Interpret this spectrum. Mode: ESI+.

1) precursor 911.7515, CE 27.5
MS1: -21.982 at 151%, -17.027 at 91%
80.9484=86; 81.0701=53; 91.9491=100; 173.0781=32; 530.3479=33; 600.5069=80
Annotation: Best ion formula, uncertain: C57H100NO7+. The selected precursor is its M+1 isotope peak. tR 1123 s.

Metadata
Instrument: Thermo Q Exactive Orbitrap
Study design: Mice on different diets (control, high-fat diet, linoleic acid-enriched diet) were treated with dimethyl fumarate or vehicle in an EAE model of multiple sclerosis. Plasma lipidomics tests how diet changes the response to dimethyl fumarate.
Run type: pooled QC
This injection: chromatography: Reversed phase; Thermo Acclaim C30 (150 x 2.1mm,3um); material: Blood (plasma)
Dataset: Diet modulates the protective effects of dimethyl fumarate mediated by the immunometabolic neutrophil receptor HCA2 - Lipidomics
